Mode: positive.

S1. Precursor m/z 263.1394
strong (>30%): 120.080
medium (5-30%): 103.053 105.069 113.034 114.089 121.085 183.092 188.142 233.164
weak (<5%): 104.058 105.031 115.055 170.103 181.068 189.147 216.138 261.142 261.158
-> Formula candidates: C11H23N2O3S+ (score 0.16, explains 77%); C14H19N2O3+ (score 0.12, explains 80%). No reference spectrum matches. Observed at 6.0 min.

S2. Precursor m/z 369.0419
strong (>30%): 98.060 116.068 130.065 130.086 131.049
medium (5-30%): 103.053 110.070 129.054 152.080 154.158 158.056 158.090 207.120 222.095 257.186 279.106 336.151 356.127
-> Low-mass fragments fit 154.158 C10H20N+, 116.068 C5H10NO2+. Formula candidates: C11H14KN4O8+ (score 0.08, explains 73%). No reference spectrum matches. Observed at 6.3 min.

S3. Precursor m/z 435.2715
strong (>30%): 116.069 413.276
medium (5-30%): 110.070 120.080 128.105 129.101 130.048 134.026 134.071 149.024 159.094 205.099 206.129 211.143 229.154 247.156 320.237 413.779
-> Low-mass fragments fit 116.069 C5H10NO2+. Formula: undetermined. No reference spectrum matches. Observed at 5.9 min.

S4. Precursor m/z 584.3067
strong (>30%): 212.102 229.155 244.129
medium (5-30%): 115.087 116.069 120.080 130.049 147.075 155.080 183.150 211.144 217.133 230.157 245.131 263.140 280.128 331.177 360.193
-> Low-mass fragments fit 116.069 C5H10NO2+, 115.087 C5H11N2O+. Formula: undetermined. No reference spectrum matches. Observed at 5.6 min.

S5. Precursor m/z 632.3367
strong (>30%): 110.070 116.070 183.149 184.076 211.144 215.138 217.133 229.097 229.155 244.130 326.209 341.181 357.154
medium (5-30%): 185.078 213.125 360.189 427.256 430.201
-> Low-mass fragments fit 116.070 C5H10NO2+. Formula: undetermined. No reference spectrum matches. Observed at 5.4 min.

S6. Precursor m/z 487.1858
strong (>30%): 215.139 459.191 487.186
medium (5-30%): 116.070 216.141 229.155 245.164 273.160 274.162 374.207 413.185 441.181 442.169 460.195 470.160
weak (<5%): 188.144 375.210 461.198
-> Losses from the precursor: NH3 to 470.160, CO to 459.191, CH2O2 to 441.181, C2H2O3 to 413.185. Low-mass fragments fit 116.070 C5H10NO2+. Formula candidates: C25H31N2O6S+ (score 0.38, explains 87%); C21H31N2O11+ (score 0.16, explains 83%); C19H32N2NaO11+ (score 0.14, explains 83%). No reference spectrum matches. Observed at 6.5 min.

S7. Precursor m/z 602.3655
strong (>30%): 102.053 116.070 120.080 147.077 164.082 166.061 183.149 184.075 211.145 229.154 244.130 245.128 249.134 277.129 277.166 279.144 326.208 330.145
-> Low-mass fragments fit 116.070 C5H10NO2+, 102.053 C4H8NO2+. Formula: undetermined. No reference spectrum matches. Observed at 5.5 min.

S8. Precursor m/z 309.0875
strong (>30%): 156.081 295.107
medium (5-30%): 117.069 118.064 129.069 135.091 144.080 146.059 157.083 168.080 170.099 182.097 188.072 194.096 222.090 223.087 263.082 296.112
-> Losses from the precursor: CH2O2 to 263.082. Formula: undetermined. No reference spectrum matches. Observed at 6.1 min.

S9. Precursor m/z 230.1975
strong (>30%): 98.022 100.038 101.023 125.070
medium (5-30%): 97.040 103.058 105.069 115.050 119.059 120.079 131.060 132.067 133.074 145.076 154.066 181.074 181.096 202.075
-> Formula: undetermined. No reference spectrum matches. Observed at 4.3 min.

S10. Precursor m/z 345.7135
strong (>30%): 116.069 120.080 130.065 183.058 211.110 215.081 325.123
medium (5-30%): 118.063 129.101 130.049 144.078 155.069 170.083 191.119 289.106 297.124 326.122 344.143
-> Low-mass fragments fit 116.069 C5H10NO2+. Formula: undetermined. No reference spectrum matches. Observed at 6.0 min.

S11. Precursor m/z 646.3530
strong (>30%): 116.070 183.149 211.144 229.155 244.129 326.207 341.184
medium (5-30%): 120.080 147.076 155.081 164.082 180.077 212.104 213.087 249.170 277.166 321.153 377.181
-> Low-mass fragments fit 116.070 C5H10NO2+. Formula: undetermined. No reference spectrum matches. Observed at 5.4 min.

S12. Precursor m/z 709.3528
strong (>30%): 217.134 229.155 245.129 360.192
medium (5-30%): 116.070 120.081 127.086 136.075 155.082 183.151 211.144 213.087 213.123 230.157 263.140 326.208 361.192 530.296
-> Low-mass fragments fit 116.070 C5H10NO2+. Formula: undetermined. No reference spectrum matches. Observed at 5.6 min.

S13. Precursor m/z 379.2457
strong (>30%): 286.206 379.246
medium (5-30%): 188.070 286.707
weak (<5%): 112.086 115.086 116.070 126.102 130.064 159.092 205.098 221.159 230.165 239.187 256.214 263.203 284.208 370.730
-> Low-mass fragments fit 116.070 C5H10NO2+, 115.086 C5H11N2O+. Formula: undetermined. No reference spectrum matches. Observed at 4.8 min.

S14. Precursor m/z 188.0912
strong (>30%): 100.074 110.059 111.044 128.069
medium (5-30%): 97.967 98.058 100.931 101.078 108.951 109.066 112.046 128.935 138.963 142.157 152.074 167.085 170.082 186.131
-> C8H14NO4+; most likely C8H13NO4 as [M+H]+. No structure assigned. Estimated probability 0.86. Observed at 5.7 min.
Peak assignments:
m/z 128.069 C6H10NO2+
m/z 111.044 C6H7O2+
m/z 110.059 C6H8NO+
m/z 109.066 C7H9O+
m/z 100.074 C5H10NO+
m/z 98.058 C5H8NO+

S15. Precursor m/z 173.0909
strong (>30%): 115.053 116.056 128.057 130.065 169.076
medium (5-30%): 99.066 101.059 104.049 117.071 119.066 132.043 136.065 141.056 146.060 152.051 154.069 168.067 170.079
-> Formula: undetermined. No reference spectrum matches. Observed at 3.9 min.

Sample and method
Species: Photorhabdus or Xenorhabdus
Mass spectrometer: impact
Study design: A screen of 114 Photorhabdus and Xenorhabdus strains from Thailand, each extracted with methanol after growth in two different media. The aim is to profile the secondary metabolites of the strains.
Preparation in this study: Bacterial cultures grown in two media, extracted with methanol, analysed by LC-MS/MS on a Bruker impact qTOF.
Material: bacterial culture extract
Method: Bruker impact qTOF LC-MS/MS
Extract: methanol
Dataset: PhotoXeno Thai screen
